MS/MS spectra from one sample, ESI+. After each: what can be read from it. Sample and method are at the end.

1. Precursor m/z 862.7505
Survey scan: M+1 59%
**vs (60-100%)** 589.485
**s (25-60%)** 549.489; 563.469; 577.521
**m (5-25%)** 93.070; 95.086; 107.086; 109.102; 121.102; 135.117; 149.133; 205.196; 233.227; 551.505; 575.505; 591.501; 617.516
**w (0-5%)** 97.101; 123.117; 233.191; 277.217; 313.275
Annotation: Ion formula probably C53H100NO7+. Observed at 10.9 min. CE 35.
Fragment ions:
  617.516 = C39H69O5+
  591.501 = C37H67O5+
  589.485 = C37H65O5+
  577.521 = C37H69O4+
  575.505 = C37H67O4+
  563.469 = C35H63O5+
  551.505 = C35H67O4+
  549.489 = C35H65O4+
  277.217 = C18H29O2+
  233.227 = C17H29+
  205.196 = C15H25+
  149.133 = C11H17+
  109.102 = C8H13+
  107.086 = C8H11+
  95.086 = C7H11+
  93.070 = C7H9+

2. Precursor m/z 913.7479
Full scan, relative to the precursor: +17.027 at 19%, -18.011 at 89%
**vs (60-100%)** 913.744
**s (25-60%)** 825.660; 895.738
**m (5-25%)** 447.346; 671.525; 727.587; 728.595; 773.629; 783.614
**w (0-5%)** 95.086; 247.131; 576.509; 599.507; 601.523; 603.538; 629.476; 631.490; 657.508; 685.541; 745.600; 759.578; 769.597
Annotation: Ion formula probably C55H102NaO8+. Estimated probability 0.67. Observed at 10.9 min. CE 35.
Fragment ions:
  913.744 = C55H102NaO8+ (precursor)
  895.738 = C55H100NaO7+ loss of H2O
  825.660 = C50H90NaO7+ loss of C5H12O
  783.614 = C47H84NaO7+ loss of C8H18O
  769.597 = C46H82NaO7+ loss of C9H20O
  759.578 = C44H80NaO8+ loss of C11H22
  745.600 = C46H81O7+ loss of C9H21NaO
  728.595 = C44H81NaO6+•
  727.587 = C44H80NaO6+ loss of C11H22O2
  671.525 = C40H72NaO6+
  657.508 = C39H70NaO6+
  631.490 = C37H68NaO6+
  629.476 = C37H66NaO6+
  603.538 = C39H71O4+
  247.131 = C13H20NaO3+
  95.086 = C7H11+

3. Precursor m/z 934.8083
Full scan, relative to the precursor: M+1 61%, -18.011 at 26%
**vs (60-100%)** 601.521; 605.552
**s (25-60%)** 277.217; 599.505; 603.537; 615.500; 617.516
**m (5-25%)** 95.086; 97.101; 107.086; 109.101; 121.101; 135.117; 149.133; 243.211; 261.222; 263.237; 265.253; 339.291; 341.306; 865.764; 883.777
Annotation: Ion formula probably C57H108NO8+. Observed at 10.9 min. CE 35.
Fragment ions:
  617.516 = C39H69O5+
  605.552 = C39H73O4+
  603.537 = C39H71O4+
  601.521 = C39H69O4+
  341.306 = C21H41O3+
  339.291 = C21H39O3+
  277.217 = C18H29O2+
  265.253 = C18H33O+
  263.237 = C18H31O+
  261.222 = C18H29O+
  243.211 = C18H27+
  149.133 = C11H17+
  109.101 = C8H13+
  107.086 = C8H11+
  97.101 = C7H13+
  95.086 = C7H11+

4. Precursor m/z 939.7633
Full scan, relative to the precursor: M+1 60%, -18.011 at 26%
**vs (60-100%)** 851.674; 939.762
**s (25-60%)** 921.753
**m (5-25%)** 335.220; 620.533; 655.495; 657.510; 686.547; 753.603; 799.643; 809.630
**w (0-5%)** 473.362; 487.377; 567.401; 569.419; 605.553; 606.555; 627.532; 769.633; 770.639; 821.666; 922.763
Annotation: Ion formula probably C57H104NaO8+. Observed at 10.9 min. CE 35.
Fragment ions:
  939.762 = C57H104NaO8+ (precursor)
  921.753 = C57H102NaO7+ loss of H2O
  851.674 = C52H92NaO7+ loss of C5H12O
  821.666 = C51H90NaO6+ loss of C6H14O2
  809.630 = C49H86NaO7+ loss of C8H18O
  753.603 = C46H82NaO6+ loss of C11H22O2
  657.510 = C41H69O6+
  627.532 = C39H72NaO4+
  605.553 = C39H73O4+
  569.419 = C34H58NaO5+
  567.401 = C34H56NaO5+
  335.220 = C18H32NaO4+

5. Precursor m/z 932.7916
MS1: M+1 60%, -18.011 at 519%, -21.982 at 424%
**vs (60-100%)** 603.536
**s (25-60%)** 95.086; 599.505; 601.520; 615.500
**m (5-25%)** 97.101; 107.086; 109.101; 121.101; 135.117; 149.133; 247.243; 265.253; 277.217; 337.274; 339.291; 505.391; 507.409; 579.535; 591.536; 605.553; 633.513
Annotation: C57H106NO8+; most likely C57H102O8 as [M+NH4]+. No structure assigned. Class: Glycerolipids. Estimated probability 0.90. Observed at 10.9 min. CE 35.
Fragment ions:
  615.500 = C39H67O5+
  605.553 = C39H73O4+
  603.536 = C39H71O4+
  601.520 = C39H69O4+
  599.505 = C39H67O4+
  591.536 = C38H71O4+
  579.535 = C37H71O4+
  505.391 = C34H51NO2+•
  339.291 = C21H39O3+
  337.274 = C21H37O3+
  277.217 = C18H29O2+
  265.253 = C18H33O+
  247.243 = C18H31+
  149.133 = C11H17+
  109.101 = C8H13+
  107.086 = C8H11+
  97.101 = C7H13+
  95.086 = C7H11+

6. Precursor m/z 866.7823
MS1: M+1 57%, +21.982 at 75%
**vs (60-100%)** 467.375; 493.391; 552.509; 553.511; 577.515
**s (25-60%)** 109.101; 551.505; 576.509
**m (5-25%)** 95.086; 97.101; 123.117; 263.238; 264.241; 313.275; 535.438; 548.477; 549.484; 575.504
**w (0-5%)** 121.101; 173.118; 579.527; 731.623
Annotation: Ion formula probably C53H104NO7+. Observed at 10.9 min. CE 35.

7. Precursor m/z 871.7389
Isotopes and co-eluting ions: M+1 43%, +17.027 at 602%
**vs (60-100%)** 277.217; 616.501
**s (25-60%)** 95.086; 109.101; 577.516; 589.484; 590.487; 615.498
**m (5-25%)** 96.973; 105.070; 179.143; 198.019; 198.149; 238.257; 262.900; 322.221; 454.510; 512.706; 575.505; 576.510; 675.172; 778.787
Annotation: Ion formula probably C55H99O7+. This scan alone may not settle the call. Observed at 10.9 min. CE 35.

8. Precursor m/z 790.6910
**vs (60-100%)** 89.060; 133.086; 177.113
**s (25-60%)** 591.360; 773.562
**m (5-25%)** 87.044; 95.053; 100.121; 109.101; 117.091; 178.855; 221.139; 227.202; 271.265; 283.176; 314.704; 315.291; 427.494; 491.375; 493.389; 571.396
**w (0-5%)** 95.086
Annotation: Ion formula probably C49H92NO6+. Observed at 10.9 min. CE 35.
Fragment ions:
  493.389 = C30H53O5+
  491.375 = C30H51O5+
  315.291 = C22H37N+•
  117.091 = C6H13O2+
  109.101 = C8H13+
  95.086 = C7H11+
  87.044 = C4H7O2+

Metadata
Organism or sample type: Homo sapiens
MS platform: Obitrap ID-X Tribrid
Method: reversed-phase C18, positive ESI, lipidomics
Material: tibial bone
Clinical group: deceased body donor
Time: 2-10 days (fresh, pre-placement)
Decomposition stage: Fresh
Study: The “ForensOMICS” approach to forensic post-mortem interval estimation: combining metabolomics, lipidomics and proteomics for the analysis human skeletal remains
